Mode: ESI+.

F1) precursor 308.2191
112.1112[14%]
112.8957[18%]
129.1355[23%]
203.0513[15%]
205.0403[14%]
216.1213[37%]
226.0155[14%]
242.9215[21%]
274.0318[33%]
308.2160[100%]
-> By mass alone: 112.1112 C7H14N+. tR 0.3 min.

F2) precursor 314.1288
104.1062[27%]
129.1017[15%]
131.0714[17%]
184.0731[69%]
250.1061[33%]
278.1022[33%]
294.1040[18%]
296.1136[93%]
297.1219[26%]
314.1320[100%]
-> By mass alone: 104.1062 C5H14NO+. tR 0.7 min.

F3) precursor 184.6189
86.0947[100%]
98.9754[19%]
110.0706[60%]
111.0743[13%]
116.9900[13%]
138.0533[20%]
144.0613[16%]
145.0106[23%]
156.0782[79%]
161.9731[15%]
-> No confident match or formula. tR 1.1 min.

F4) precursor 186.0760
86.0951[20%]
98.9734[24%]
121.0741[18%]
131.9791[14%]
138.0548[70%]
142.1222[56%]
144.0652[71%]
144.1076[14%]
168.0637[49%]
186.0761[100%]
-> Ion formula probably C8H12NO4+. tR 1.0 min.

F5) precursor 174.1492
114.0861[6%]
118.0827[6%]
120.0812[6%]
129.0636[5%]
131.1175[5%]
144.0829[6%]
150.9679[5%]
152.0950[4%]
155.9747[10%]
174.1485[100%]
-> C9H20NO2+; most likely C9H19NO2 as [M+H]+. No structure assigned. tR 1.1 min.

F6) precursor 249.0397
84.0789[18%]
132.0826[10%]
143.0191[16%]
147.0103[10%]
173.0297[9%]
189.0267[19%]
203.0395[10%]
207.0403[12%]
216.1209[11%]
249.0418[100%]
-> Unknown. tR 0.3 min.

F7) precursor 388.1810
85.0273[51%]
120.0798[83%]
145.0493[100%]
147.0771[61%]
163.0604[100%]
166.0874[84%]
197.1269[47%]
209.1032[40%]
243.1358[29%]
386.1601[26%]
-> Ion formula probably C14H30NO11+. A better scan would help confirm this. tR 1.1 min.

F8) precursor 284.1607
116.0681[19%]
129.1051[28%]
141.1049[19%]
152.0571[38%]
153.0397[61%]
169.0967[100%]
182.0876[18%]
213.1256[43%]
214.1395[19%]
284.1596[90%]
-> Ion formula probably C13H22N3O4+. This ion alone may not settle the call. tR 1.3 min.

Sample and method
Organism: Mus musculus
Mass spectrometer: maXis
Preparation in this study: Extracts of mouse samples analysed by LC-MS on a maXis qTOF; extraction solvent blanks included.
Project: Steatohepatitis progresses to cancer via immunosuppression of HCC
